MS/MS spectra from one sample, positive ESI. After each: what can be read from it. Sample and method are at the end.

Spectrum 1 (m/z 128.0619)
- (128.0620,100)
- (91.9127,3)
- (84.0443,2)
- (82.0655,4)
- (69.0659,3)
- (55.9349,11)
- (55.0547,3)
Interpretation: Reads as inorganic or metal-containing ion. A better scan would help confirm this. (p = 0.77). RT = 291 s

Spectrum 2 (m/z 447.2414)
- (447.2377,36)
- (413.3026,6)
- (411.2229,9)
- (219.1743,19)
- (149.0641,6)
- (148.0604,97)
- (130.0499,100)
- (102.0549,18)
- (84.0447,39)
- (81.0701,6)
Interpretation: Low-mass fragments fit 148.0604 C5H10NO4+, 130.0499 C5H8NO3+, 102.0549 C4H8NO2+, 84.0447 C4H6NO+, 81.0701 C6H9+. Possible markers: 84.0447 (glutamate or glutamine fragment). RT = 297 s

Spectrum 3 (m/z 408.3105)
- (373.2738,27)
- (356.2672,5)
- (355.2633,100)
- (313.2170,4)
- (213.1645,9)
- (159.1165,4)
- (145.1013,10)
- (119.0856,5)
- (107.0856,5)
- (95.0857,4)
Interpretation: [M+NH4]+ of C24H38O4; a weak lead is 7alpha-hydroxy-3-oxo-5beta-cholan-24-oate, CC(CCC(=O)O)C1CCC2C3C(O)CC4CC(=O)CCC4(C)C3CCC12C or something close to it. Likely class: Steroids and steroid derivatives. (p = 0.68). RT = 256 s.
Peak assignments: 95.0857 C7H11+; 107.0856 C8H11+; 119.0856 C9H11+; 145.1013 C11H13+; 159.1165 C12H15+; 213.1645 C16H21+ (loss of C8H21NO4); 313.2170 C21H29O2+ (loss of C3H13NO2); 355.2633 C24H35O2+ (loss of 2 H2O + NH3); 373.2738 C24H37O3+ (loss of H2O + NH3)
Ranked candidates for C24H38O4 [M+NH4]+: 30% Apocholic acid, CC(CCC(=O)O)C1CCC2=C3CCC4CC(O)CCC4(C)C3CC(O)C21C; 12% 7alpha-hydroxy-3-oxo-5beta-cholan-24-oate, CC(CCC(=O)O)C1CCC2C3C(O)CC4CC(=O)CCC4(C)C3CCC12C; 58% other

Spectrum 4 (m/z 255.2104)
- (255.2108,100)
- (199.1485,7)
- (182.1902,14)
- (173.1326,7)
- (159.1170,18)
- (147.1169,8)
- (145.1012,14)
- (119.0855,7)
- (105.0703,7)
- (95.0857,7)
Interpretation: Precursor loses C4H8 to 199.1485. Low-mass fragments fit 173.1326 C13H17+, 159.1170 C12H15+, 147.1169 C11H15+, 145.1012 C11H13+, 119.0855 C9H11+, 105.0703 C8H9+, 95.0857 C7H11+. RT = 270 s

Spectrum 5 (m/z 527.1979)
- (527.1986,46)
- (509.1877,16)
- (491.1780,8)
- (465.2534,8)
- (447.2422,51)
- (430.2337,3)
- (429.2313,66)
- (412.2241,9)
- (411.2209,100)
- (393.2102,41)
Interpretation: Precursor loses H2O to 509.1877, SO3 to 447.2422. Tentative formulas, best first: C23H35N4O6S2+ (score 0.09, explains 85%). RT = 255 s

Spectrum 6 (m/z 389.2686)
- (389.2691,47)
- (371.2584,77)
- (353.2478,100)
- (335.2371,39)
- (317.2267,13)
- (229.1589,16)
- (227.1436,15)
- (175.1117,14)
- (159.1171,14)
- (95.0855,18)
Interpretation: [M+H-2H2O]+ of C24H40O6; probably CC(CCC(=O)O)C1CCC2C3C(O)C(O)C4CC(O)CCC4(C)C3CC(O)C12C or a near isomer. Likely class: Steroids and steroid derivatives. (p = 0.82). RT = 261 s.
Peak assignments: 95.0855 C7H11+; 159.1171 C12H15+; 175.1117 C12H15O+; 227.1436 C16H19O+ (loss of C8H18O3); 229.1589 C16H21O+ (loss of C8H16O3); 317.2267 C24H29+ (loss of H8O4); 335.2371 C24H31O+ (loss of 3 H2O); 353.2478 C24H33O2+ (loss of 2 H2O); 371.2584 C24H35O3+ (loss of H2O); 389.2691 precursor
Ranked candidates: 11% 3beta,7alpha,12alpha-Trihydroxychol-5-en-24-oic Acid, CC(CCC(=O)O)C1CCC2C3C(O)C=C4CC(O)CCC4(C)C3CC(O)C12C as [M+H-H2O]+; 5% CC(CCC(=O)O)C1CCC2C3C(O)C(O)C4CC(O)CCC4(C)C3CC(O)C12C as [M+H-2H2O]+; 4% CC(CCC(=O)O)C1CCC2C3C(=O)C(O)C4CC(O)CCC4(C)C3CCC12C as [M+H-H2O]+; 80% other

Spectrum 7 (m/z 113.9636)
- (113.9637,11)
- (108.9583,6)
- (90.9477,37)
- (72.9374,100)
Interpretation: Likely iron adduct ion: FeC2H4NO+. (p = 0.97). RT = 308 s

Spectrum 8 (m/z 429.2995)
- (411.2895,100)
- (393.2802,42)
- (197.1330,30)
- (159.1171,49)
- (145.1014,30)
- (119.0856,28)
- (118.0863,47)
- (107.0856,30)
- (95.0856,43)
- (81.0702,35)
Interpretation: Precursor loses H2O to 411.2895. Low-mass fragments fit 159.1171 C12H15+, 145.1014 C11H13+, 119.0856 C9H11+, 118.0863 C5H12NO2+, 107.0856 C8H11+, 95.0856 C7H11+, 81.0702 C6H9+. RT = 259 s

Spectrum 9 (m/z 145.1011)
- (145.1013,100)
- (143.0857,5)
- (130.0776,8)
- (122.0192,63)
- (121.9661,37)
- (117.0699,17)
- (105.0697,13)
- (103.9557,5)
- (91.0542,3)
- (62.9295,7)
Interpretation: The ion is C11H13+. A better scan would help confirm this. RT = 285 s

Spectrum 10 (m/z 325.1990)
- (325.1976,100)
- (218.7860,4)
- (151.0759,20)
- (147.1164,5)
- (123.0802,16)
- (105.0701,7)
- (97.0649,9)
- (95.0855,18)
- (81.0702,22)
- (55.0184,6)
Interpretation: Low-mass fragments fit 147.1164 C11H15+, 123.0802 C8H11O+, 105.0701 C8H9+, 97.0649 C6H9O+, 95.0855 C7H11+, 81.0702 C6H9+, 55.0184 C3H3O+. RT = 267 s

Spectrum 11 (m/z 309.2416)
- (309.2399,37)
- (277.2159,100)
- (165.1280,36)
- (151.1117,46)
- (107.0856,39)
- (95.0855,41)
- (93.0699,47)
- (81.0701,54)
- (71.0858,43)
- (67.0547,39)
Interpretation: Likely the lipid FA 18:3;O methyl ester (C19H32O3, [M+H]+). (p = 0.74). RT = 307 s.
Peak assignments: 67.0547 C5H7+; 71.0858 C5H11+; 81.0701 C6H9+; 93.0699 C7H9+; 95.0855 C7H11+; 107.0856 C8H11+; 151.1117 C10H15O+ (loss of C9H18O2); 165.1280 C11H17O+ (loss of C8H16O2); 277.2159 C18H29O2+ (loss of CH4O); 309.2399 precursor

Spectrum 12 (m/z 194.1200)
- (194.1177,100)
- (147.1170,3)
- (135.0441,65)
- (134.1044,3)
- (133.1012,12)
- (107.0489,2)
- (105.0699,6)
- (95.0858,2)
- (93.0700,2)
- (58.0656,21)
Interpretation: C11H16NO2+; most likely C11H15NO2 as [M+H]+. No structure assigned. (p = 0.83). RT = 274 s.
Peak assignments: 58.0656 C3H8N+ (loss of C8H8O2); 105.0699 C8H9+ (loss of C3H7NO2); 133.1012 C10H13+ (loss of CH3NO2); 135.0441 C8H7O2+ (loss of C3H9N); 194.1177 precursor
Ranked candidates for C11H15NO2 [M+H]+: 17% Butyl 4-aminobenzoate, CCCCOC(=O)c1ccc(N)cc1; 4% pentyl pyridine-4-carboxylate, CCCCCOC(=O)c1ccncc1; 79% other

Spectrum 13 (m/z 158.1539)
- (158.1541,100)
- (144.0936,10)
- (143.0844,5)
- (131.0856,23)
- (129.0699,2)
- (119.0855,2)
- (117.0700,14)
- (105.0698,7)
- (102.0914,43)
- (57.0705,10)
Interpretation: The ion is C9H20NO+. A better scan would help confirm this. RT = 279 s

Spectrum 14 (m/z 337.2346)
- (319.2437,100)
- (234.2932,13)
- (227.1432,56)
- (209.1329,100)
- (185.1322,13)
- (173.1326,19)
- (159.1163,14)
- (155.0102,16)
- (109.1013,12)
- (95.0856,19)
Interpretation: Best ion formula, uncertain: C18H34NaO4+. A better scan would help confirm this. Much of the strong signal is not assigned to this ion. RT = 292 s

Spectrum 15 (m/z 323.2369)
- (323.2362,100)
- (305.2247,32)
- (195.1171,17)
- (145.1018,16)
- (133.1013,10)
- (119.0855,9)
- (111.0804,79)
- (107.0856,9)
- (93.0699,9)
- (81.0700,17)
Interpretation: Best ion formula, uncertain: C23H31O+. (p = 0.53). RT = 264 s.
Peak assignments: 81.0700 C6H9+; 93.0699 C7H9+; 107.0856 C8H11+; 111.0804 C7H11O+; 119.0855 C9H11+; 133.1013 C10H13+ (loss of C13H18O); 145.1018 C11H13+ (loss of C12H18O); 195.1171 C15H15+ (loss of C8H16O); 323.2362 precursor

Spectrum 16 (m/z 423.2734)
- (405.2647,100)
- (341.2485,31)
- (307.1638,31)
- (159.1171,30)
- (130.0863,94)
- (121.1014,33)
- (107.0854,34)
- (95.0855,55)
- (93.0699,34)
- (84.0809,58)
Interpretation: Low-mass fragments fit 159.1171 C12H15+, 130.0863 C6H12NO2+, 121.1014 C9H13+, 107.0854 C8H11+, 95.0855 C7H11+, 93.0699 C7H9+, 84.0809 C5H10N+. Possible markers: 84.0809 (lysine or pipecolate immonium). RT = 292 s

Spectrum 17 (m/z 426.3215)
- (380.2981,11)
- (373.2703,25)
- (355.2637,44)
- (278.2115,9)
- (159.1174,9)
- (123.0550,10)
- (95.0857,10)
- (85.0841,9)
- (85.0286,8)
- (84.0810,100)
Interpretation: Best ion formula, uncertain: C24H44NO5+. (p = 0.67). RT = 258 s.
Peak assignments: 85.0286 C4H5O2+; 95.0857 C7H11+; 159.1174 C12H15+; 278.2115 C17H28NO2+ (loss of C7H16O3); 355.2637 C24H35O2+ (loss of H9NO3)

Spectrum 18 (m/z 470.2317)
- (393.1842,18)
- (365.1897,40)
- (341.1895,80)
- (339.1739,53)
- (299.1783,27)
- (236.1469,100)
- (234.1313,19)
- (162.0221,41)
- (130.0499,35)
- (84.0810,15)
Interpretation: Best ion formula, uncertain: C22H36N3O6S+. Likely class: Carboxylic acids and derivatives. (p = 0.69). RT = 258 s.
Peak assignments: 84.0810 C5H10N+; 130.0499 C5H8NO3+; 162.0221 C5H8NO3S+; 234.1313 C14H20NS+; 236.1469 C14H22NS+; 299.1783 C15H27N2O2S+ (loss of C7H9NO4); 339.1739 C17H27N2O3S+ (loss of C5H9NO3); 341.1895 C17H29N2O3S+ (loss of C5H7NO3); 365.1897 C19H29N2O3S+ (loss of C3H7NO3); 393.1842 C20H29N2O4S+ (loss of C2H7NO2)

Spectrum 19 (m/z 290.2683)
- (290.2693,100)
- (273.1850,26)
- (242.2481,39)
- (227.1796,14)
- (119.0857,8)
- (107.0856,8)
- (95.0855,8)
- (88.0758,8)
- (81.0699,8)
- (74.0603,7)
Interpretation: The ion is C16H36NO3+. A better scan would help confirm this. (p = 0.94). RT = 305 s.
Peak assignments: 74.0603 C3H8NO+; 81.0699 C6H9+; 88.0758 C4H10NO+; 95.0855 C7H11+ (loss of C9H25NO3); 107.0856 C8H11+ (loss of C8H25NO3); 119.0857 C9H11+ (loss of C7H25NO3); 242.2481 C15H32NO+ (loss of CH4O2); 290.2693 precursor
Ranked candidates for C16H36NO3 [M]+: 30% dodecyl-hydroxy-bis(2-hydroxyethyl)azanium, CCCCCCCCCCCC[N+](O)(CCO)CCO; 70% other

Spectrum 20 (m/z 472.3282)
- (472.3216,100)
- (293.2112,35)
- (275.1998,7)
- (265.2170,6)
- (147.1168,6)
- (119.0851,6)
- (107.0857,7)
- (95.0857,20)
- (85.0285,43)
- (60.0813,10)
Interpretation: Low-mass fragments fit 147.1168 C11H15+, 119.0851 C9H11+, 107.0857 C8H11+, 95.0857 C7H11+, 85.0285 C4H5O2+, 60.0813 C3H10N+. Possible markers: 85.0285 (the acylcarnitine marker). RT = 268 s

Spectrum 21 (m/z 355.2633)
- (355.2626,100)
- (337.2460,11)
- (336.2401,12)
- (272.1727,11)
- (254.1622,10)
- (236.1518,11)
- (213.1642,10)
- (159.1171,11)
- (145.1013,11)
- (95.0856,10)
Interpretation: The ion is C24H35O2+. (p = 0.98). RT = 276 s.
Peak assignments: 95.0856 C7H11+; 145.1013 C11H13+; 159.1171 C12H15+ (loss of C12H20O2); 213.1642 C16H21+ (loss of C8H14O2); 355.2626 precursor

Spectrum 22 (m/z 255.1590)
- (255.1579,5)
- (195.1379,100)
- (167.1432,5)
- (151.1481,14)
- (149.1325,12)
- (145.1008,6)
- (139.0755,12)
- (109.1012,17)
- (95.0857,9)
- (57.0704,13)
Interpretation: C14H23O4+; most likely C14H22O4 as [M+H]+. No structure assigned. (p = 0.89). RT = 289 s.
Peak assignments: 57.0704 C4H9+ (loss of C10H14O4); 95.0857 C7H11+ (loss of C7H12O4); 109.1012 C8H13+ (loss of C6H10O4); 139.0755 C8H11O2+ (loss of C6H12O2); 145.1008 C11H13+ (loss of C3H10O4); 149.1325 C11H17+ (loss of C3H6O4); 151.1481 C11H19+ (loss of C3H4O4); 167.1432 C11H19O+ (loss of C3H4O3); 195.1379 C12H19O2+ (loss of C2H4O2); 255.1579 precursor

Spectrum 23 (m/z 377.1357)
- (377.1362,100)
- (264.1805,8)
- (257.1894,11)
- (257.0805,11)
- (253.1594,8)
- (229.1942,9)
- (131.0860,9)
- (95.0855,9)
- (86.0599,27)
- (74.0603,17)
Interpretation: The ion is C21H22NaO5+. A better scan would help confirm this. RT = 285 s

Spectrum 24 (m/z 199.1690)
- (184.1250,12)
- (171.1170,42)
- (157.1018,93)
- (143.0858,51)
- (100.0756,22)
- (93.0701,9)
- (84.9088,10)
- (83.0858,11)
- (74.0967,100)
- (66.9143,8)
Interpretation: C12H23O2+; most likely C12H22O2 as [M+H]+. No structure assigned. RT = 300 s

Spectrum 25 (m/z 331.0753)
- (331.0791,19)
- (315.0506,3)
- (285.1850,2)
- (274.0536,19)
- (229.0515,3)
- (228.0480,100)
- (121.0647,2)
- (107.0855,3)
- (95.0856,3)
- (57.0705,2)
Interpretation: Best ion formula, uncertain: C16H15N2O4S+. Likely class: Carboxylic acids and derivatives. (p = 0.70). RT = 262 s.
Peak assignments: 228.0480 C13H10NOS+ (loss of C3H5NO3); 274.0536 C14H12NO3S+ (loss of C2H3NO)
Ranked candidates for C16H14N2O4S [M+H]+: 12% CC(C(=O)NCC(=O)O)c1ccc2oc(-c3cccs3)nc2c1 (in silico); 88% other

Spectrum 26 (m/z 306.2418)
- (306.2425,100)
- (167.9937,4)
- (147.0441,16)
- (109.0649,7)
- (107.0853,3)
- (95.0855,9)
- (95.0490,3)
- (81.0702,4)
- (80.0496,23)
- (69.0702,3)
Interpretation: Best ion formula, uncertain: C19H32NO2+. (p = 0.69). RT = 267 s.
Peak assignments: 69.0702 C5H9+; 80.0496 C5H6N+; 81.0702 C6H9+; 95.0490 C6H7O+; 95.0855 C7H11+; 107.0853 C8H11+ (loss of C11H21NO2); 109.0649 C7H9O+ (loss of C12H23NO); 147.0441 C9H7O2+ (loss of C10H25N); 306.2425 precursor
Ranked candidates for C19H32NO2 [M]+: 46% 14-pyridin-1-ium-1-yltetradecanoic acid, O=C(O)CCCCCCCCCCCCC[n+]1ccccc1; 54% other

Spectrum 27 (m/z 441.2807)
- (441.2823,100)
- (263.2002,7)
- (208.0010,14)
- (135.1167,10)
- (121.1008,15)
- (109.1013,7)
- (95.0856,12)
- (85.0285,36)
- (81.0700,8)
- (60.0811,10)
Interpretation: Low-mass fragments fit 135.1167 C10H15+, 121.1008 C9H13+, 109.1013 C8H13+, 95.0856 C7H11+, 85.0285 C4H5O2+, 81.0700 C6H9+, 60.0811 C3H10N+. Possible markers: 85.0285 (the acylcarnitine marker). RT = 296 s

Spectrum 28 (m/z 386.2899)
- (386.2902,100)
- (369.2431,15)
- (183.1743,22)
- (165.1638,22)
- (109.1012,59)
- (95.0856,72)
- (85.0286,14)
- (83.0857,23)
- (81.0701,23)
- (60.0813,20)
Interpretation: C21H40NO5+; most likely C21H39NO5 as [M+H]+. No structure assigned. (p = 0.83). RT = 308 s.
Peak assignments: 60.0813 C3H10N+; 81.0701 C6H9+; 83.0857 C6H11+; 85.0286 C4H5O2+; 95.0856 C7H11+; 109.1012 C8H13+; 165.1638 C12H21+; 183.1743 C12H23O+; 386.2902 precursor

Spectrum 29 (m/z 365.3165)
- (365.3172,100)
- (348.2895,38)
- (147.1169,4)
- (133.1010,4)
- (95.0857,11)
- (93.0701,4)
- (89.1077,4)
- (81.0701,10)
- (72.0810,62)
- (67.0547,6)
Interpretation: Tentatively the lipid FA 18:3;O amide of putrescine (C22H40N2O2, [M+H]+). (p = 0.81). RT = 313 s.
Peak assignments: 67.0547 C5H7+; 72.0810 C4H10N+; 81.0701 C6H9+; 89.1077 C4H13N2+; 93.0701 C7H9+; 95.0857 C7H11+; 133.1010 C10H13+; 147.1169 C11H15+; 348.2895 C22H38NO2+ (loss of NH3); 365.3172 precursor

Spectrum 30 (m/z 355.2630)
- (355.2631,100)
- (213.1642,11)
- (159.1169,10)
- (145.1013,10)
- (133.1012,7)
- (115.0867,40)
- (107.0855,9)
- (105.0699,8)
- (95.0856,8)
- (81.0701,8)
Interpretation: Low-mass fragments fit 159.1169 C12H15+, 145.1013 C11H13+, 133.1012 C10H13+, 115.0867 C5H11N2O+, 107.0855 C8H11+, 105.0699 C8H9+, 95.0856 C7H11+, 81.0701 C6H9+. RT = 309 s

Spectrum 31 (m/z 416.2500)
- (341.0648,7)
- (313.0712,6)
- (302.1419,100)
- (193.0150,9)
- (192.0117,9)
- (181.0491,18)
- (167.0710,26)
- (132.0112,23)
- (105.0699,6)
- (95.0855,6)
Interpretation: Low-mass fragments fit 105.0699 C8H9+, 95.0855 C7H11+. RT = 263 s

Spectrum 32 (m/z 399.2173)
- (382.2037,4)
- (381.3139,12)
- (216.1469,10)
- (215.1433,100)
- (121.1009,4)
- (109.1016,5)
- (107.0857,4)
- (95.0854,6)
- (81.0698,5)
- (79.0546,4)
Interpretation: Best ion formula, uncertain: C24H31O5+. A better scan would help confirm this. (p = 0.79). RT = 260 s.
Peak assignments: 81.0698 C6H9+; 95.0854 C7H11+; 107.0857 C8H11+; 109.1016 C8H13+; 121.1009 C9H13+; 215.1433 C15H19O+ (loss of C9H12O4)

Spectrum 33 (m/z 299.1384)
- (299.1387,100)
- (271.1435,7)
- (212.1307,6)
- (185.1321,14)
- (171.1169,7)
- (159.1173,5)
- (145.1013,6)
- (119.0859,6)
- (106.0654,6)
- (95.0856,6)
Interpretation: Best ion formula, uncertain: C17H19N2O3+. (p = 0.55). RT = 270 s.
Peak assignments: 95.0856 C7H11+; 106.0654 C7H8N+ (loss of C10H11NO3); 119.0859 C9H11+ (loss of C8H8N2O3); 145.1013 C11H13+ (loss of C6H6N2O3); 159.1173 C12H15+ (loss of C5H4N2O3); 171.1169 C13H15+ (loss of C4H4N2O3); 185.1321 C14H17+ (loss of C3H2N2O3); 212.1307 C14H16N2+•; 271.1435 C16H19N2O2+ (loss of CO); 299.1387 precursor

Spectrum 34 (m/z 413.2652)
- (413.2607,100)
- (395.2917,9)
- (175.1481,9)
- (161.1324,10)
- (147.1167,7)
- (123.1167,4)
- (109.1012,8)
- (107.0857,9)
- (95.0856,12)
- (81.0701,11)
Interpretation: Low-mass fragments fit 161.1324 C12H17+, 147.1167 C11H15+, 123.1167 C9H15+, 109.1012 C8H13+, 107.0857 C8H11+, 95.0856 C7H11+, 81.0701 C6H9+. Tentative formulas, best first: C19H42O7P+ (score 0.12, explains 86%); C21H37N2O6+ (score 0.08, explains 86%). RT = 283 s

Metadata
Source: Mus musculus
Mass spectrometer: Q Exactive
Method: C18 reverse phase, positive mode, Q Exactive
Latitude and longitude as deposited: 40.10 N, 107.25 W
Setting: normal light:dark cycle
Strain: C57BL/6N
Time: day 62
Social defeat: SD
Material: feces
Treatment: vehicle (borate-buffered saline)
Data set: ONR Primary - Stool
MassIVE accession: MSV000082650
